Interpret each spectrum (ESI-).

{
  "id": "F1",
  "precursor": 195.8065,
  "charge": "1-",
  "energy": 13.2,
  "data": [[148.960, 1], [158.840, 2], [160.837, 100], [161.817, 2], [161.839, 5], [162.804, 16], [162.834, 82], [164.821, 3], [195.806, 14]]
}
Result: Reads as inorganic or metal-containing ion. RT = 3.4 min

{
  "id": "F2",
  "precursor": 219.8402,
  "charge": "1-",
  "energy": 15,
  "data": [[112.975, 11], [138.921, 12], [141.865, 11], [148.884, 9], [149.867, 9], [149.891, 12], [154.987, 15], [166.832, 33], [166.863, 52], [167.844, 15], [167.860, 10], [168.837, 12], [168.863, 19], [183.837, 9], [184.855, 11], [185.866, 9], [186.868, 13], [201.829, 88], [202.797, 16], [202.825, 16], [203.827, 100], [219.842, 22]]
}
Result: Reads as inorganic or metal-containing ion. This scan alone may not settle the call. RT = 3.3 min

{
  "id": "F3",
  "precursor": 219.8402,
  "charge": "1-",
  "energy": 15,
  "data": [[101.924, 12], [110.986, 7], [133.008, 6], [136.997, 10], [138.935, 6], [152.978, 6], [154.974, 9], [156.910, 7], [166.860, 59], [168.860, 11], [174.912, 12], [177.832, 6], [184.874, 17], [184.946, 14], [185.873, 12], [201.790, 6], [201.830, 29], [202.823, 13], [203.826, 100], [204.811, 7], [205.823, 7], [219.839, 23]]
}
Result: Reads as inorganic or metal-containing ion. This scan alone may not settle the call. RT = 2.5 min

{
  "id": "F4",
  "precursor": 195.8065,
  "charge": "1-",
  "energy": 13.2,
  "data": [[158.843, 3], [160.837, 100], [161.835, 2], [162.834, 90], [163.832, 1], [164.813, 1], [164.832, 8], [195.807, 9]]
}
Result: Reads as inorganic or metal-containing ion. RT = 2.1 min

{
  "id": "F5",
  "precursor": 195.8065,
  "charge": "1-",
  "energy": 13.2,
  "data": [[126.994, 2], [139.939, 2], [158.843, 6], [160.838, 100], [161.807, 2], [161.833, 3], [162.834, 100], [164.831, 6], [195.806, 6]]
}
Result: Reads as inorganic or metal-containing ion. RT = 3.8 min

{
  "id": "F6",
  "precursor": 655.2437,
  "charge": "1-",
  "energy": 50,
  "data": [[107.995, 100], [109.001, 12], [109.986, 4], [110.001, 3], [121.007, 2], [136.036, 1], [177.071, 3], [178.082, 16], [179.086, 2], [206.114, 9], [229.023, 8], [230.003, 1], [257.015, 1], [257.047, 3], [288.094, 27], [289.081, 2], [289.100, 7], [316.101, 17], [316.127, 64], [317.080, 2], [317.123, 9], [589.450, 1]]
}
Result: Formula candidates: C22H48N4O12PS2- (score 0.15, explains 100%). RT = 3.7 min

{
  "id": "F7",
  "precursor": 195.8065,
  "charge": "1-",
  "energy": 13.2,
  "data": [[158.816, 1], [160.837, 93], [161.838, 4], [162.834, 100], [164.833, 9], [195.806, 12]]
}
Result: Reads as inorganic or metal-containing ion. RT = 2.3 min

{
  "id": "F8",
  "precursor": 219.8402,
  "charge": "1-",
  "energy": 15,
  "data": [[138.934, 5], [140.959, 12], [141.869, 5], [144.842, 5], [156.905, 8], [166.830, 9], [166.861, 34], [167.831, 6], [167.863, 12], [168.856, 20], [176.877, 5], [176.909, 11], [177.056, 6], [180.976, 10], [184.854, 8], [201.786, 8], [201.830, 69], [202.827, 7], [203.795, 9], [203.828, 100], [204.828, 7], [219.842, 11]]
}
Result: Reads as inorganic or metal-containing ion. RT = 2.7 min

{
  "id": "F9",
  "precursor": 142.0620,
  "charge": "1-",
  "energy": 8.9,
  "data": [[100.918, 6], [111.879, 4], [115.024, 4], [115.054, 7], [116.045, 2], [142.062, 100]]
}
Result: Tentative composition C5H8N3O2-. This scan alone may not settle the call. RT = 3.0 min

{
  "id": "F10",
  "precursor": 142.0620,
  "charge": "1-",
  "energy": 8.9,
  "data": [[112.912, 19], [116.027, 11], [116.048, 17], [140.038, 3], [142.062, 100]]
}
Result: Tentative composition C5H8N3O2-. This scan alone may not settle the call. RT = 3.3 min

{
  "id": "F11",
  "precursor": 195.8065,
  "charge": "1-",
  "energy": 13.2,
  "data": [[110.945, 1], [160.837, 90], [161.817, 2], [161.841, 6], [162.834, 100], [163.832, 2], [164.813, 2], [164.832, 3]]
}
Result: Reads as inorganic or metal-containing ion. RT = 2.6 min

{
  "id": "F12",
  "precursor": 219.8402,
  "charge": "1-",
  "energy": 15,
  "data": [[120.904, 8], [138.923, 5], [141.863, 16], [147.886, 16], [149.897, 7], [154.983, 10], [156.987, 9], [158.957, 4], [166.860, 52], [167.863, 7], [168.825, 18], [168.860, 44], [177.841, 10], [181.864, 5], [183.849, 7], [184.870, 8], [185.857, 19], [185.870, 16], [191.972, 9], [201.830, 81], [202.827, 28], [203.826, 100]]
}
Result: Reads as inorganic or metal-containing ion. RT = 3.6 min

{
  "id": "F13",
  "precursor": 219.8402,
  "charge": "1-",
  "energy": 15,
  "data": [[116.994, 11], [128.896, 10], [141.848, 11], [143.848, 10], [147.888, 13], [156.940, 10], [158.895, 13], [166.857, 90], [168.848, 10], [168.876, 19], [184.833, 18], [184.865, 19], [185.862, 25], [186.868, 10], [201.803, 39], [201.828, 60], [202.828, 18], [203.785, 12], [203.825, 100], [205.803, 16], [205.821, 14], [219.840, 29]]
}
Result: Reads as inorganic or metal-containing ion. This scan alone may not settle the call. RT = 2.0 min

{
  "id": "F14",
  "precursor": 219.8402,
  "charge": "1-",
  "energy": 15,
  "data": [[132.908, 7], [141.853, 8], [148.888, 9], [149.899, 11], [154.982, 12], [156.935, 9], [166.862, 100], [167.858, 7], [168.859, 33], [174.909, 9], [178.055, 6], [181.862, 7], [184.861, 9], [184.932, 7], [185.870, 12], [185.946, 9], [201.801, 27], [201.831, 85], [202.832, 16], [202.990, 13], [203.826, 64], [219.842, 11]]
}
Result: Reads as inorganic or metal-containing ion. RT = 3.1 min

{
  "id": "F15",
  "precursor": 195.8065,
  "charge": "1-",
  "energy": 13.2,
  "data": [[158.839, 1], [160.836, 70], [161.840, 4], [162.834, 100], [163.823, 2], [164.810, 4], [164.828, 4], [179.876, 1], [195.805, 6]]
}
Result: Reads as inorganic or metal-containing ion. RT = 3.0 min

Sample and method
Sample origin: Homo sapiens
Acquired on: Agilent 6550 QTOF
Material: follicular fluid
Method: RPLC negative mode
Clinical group: unexplained infertility
Run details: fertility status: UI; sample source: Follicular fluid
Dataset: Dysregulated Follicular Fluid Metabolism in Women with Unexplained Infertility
